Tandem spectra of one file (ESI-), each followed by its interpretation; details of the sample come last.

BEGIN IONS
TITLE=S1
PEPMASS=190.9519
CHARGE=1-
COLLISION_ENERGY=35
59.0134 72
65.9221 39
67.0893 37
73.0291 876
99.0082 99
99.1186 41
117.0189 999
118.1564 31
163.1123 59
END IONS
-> No confident match or formula. It comes off at 219 s.

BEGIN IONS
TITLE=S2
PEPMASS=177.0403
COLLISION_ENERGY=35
50.0286 106
59.0134 155 C2H3O2- (C4H6O4 lost)
72.0562 92
73.0291 154 C3H5O2- (C3H4O4 lost)
75.9914 96
87.0084 999 C3H3O3- (C3H6O3 lost)
99.9094 86
117.0188 215 C4H5O4- (C2H4O2 lost)
121.1570 83
129.0187 111 C5H5O4- (CH4O2 lost)
149.9734 87
149.9971 132
150.0055 130
150.0132 84
END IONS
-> The ion is C6H9O6-. This scan alone may not settle the call. (p = 0.98). It comes off at 219 s.

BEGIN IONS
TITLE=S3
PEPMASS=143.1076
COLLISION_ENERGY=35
59.0135 999 C2H3O2- (C6H12 lost)
143.1073 401 C8H15O2- precursor
END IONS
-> Likely formula C8H16O2 ([M-H]-, ion C8H15O2-). (p = 0.83). It comes off at 220 s.
Ranked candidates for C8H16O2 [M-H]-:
0.25 Hexyl acetate, CCCCCCOC(C)=O
0.75 other

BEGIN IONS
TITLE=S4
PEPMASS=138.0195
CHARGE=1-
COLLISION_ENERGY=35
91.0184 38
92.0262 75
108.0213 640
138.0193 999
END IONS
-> Likely formula C6H5NO3 ([M-H]-, ion C6H4NO3-). It comes off at 220 s.

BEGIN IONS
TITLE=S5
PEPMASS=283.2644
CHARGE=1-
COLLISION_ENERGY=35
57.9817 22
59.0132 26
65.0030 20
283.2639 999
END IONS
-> Likely formula C18H36O2 ([M-H]-, ion C18H35O2-). It comes off at 220 s.

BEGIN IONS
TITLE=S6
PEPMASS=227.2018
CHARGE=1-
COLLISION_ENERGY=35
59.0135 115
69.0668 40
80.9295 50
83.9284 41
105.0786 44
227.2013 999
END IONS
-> The ion is C14H27O2-. It comes off at 220 s.

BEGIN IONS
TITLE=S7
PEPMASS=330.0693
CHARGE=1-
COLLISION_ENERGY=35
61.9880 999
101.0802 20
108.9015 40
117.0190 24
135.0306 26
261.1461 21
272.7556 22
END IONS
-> Unknown. It comes off at 220 s.

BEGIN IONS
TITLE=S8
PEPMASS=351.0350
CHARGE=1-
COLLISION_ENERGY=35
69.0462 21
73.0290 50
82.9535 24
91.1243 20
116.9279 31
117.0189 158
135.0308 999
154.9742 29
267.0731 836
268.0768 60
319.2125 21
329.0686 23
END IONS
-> No confident match or formula. It comes off at 221 s.

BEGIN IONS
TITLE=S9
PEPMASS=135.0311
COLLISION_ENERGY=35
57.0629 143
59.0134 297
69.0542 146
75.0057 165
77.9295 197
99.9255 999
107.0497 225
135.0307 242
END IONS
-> Tentative composition C5H3N4O-. This scan alone may not settle the call. The spectrum may be mixed. It comes off at 221 s.

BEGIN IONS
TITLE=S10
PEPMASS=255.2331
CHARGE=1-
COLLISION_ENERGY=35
59.0135 119 C2H3O2- (C14H28 lost)
219.8448 40
245.0863 11
255.2326 999 C16H31O2- precursor
END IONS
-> Likely formula C16H32O2 ([M-H]-, ion C16H31O2-). (p = 0.73). It comes off at 222 s.
Ranked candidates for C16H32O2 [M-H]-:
0.09 tetradecan-2-yl acetate, CCCCCCCCCCCCC(C)OC(C)=O
0.07 Tetradecyl acetate, CCCCCCCCCCCCCCOC(C)=O
0.07 tetradecan-6-yl acetate, CCCCCCCCC(CCCCC)OC(C)=O
0.06 tetradecan-7-yl acetate, CCCCCCCC(CCCCCC)OC(C)=O
0.71 other

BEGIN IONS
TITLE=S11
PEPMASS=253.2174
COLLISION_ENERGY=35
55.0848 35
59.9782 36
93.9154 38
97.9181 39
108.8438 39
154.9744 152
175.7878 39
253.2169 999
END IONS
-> Tentative composition C16H29O2-. It comes off at 222 s.

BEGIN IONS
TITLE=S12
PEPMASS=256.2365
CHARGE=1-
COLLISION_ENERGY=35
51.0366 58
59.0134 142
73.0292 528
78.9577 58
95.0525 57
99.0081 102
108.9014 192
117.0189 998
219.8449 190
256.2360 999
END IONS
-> The ion is C16H31O2-. What was isolated is the M+1 isotope of that ion. It comes off at 222 s.

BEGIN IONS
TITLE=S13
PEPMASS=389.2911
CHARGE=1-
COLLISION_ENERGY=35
53.9146 32
55.9485 31
59.0135 999 C2H3O2-
61.0460 33
65.8841 30
123.9719 37
152.1057 36
311.9795 33
END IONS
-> Tentative composition C21H41O6-. (p = 0.84). It comes off at 223 s.

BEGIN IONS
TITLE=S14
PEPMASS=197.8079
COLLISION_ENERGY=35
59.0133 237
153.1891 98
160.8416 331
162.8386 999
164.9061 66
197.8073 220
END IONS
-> Reads as inorganic or metal-containing ion. (p = 0.80). It comes off at 223 s.

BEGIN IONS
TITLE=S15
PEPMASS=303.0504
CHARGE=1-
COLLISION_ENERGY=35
92.0251 24
135.0308 999 C5H3N4O- (C5H9ClO4 lost)
267.0731 784 C10H11N4O5- (HCl lost)
END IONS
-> Likely Inosine, O=c1nc[nH]c2c1ncn2C1OC(CO)C(O)C1O (C10H12N4O5, [M+Cl]-). (p = 0.78). It comes off at 223 s.
Ranked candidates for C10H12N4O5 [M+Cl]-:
0.78 Inosine, O=c1nc[nH]c2c1ncn2C1OC(CO)C(O)C1O
0.22 other

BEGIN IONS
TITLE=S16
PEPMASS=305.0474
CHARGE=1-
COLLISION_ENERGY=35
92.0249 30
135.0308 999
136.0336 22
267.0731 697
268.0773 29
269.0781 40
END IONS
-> Likely formula C10H13ClN4O5 ([M-H]-, ion C10H12ClN4O5-). What was isolated is the M+2 isotope of that ion. (p = 0.83). It comes off at 223 s.

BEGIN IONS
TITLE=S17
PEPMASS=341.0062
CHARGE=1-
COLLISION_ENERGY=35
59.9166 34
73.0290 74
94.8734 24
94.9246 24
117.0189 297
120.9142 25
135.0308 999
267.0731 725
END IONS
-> Unassigned. It comes off at 224 s.

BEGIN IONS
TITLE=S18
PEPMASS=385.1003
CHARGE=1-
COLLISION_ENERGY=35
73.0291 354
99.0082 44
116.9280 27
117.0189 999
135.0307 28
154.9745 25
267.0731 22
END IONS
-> Unknown. It comes off at 224 s.

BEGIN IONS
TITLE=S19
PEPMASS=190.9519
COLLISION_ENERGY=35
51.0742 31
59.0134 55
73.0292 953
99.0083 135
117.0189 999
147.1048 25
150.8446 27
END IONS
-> No confident match or formula. It comes off at 224 s.

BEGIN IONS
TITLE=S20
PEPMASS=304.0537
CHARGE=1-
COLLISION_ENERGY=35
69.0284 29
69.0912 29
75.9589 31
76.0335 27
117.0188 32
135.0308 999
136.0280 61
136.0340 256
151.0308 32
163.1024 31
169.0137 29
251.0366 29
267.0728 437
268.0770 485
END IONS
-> Likely formula C10H13ClN4O5 ([M-H]-, ion C10H12ClN4O5-). What was isolated is the M+1 isotope of that ion. (p = 0.83). It comes off at 224 s.

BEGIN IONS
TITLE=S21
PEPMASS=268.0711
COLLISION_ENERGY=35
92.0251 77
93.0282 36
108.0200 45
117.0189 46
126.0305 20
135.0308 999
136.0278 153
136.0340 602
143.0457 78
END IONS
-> Not annotated. The spectrum may be mixed. It comes off at 224 s.

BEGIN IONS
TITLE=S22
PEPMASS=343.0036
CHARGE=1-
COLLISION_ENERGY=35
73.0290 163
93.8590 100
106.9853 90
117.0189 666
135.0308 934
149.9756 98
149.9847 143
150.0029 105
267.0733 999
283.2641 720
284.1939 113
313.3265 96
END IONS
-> Unassigned. It comes off at 225 s.

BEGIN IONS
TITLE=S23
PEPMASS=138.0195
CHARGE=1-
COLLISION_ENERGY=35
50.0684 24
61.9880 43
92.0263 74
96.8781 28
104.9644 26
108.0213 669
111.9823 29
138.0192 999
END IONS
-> Likely formula C6H5NO3 ([M-H]-, ion C6H4NO3-). It comes off at 225 s.

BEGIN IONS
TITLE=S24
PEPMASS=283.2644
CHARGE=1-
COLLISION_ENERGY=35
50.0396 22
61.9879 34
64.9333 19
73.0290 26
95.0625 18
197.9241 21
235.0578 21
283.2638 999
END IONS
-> Tentative composition C18H35O2-. It comes off at 226 s.

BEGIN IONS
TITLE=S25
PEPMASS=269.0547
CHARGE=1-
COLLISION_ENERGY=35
73.0292 38
87.0558 101 C3H7N2O- (C5H7ClO5 lost)
97.0402 32
101.0353 65 C3H5N2O2- (C5H9ClO4 lost)
115.0510 211 C4H7N2O2- (C4H7ClO4 lost)
117.0186 114 C4H5O4- (C4H9ClN2O2 lost)
125.0353 173 C5H5N2O2- (C3H9ClO4 lost)
135.0309 275
136.0284 42
136.0340 142
143.0458 999 C5H7N2O3- (C3H7ClO3 lost)
220.0191 32
224.8223 39
233.0775 74 C8H13N2O6- (HCl lost)
END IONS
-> Likely formula C8H14N2O6 ([M+Cl]-, ion C8H14ClN2O6-). This scan alone may not settle the call. (p = 0.89). It comes off at 226 s.
Ranked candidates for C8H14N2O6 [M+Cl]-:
0.22 O=CNCC(=O)NC1OC(CO)C(O)C1O
0.09 O=CNCC(=O)NC1OCC(O)C(O)C1O (in silico)
0.05 NC(=O)CN(C=O)C1OC(CO)C(O)C1O
0.64 other

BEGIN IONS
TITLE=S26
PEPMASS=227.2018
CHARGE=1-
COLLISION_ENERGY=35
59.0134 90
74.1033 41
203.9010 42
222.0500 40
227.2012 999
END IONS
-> The ion is C14H27O2-. It comes off at 226 s.

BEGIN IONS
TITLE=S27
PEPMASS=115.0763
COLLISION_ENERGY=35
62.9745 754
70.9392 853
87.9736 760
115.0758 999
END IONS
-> Tentative composition C6H11O2-. This scan alone may not settle the call. Much of the strong signal is not assigned to this ion. It comes off at 226 s.

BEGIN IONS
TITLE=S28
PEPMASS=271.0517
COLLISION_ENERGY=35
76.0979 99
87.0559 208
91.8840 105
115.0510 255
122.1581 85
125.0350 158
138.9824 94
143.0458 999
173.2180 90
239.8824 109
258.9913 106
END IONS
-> Likely formula C8H14N2O6 ([M+Cl]-, ion C8H14ClN2O6-). What was isolated is the M+2 isotope of that ion. (p = 0.88). It comes off at 226 s.

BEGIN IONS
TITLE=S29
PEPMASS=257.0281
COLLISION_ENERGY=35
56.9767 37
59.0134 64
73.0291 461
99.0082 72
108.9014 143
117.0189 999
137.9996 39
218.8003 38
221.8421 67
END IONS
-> Not annotated. It comes off at 226 s.

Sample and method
Species: Vibrio cholerae
Acquired on: Thermo Fusion Orbitrap
Study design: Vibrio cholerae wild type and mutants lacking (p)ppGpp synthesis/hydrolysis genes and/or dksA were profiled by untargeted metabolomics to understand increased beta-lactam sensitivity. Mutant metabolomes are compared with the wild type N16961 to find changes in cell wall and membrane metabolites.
Method: hilic neg
Material: bacterial cells
Strain: N16961 background
Run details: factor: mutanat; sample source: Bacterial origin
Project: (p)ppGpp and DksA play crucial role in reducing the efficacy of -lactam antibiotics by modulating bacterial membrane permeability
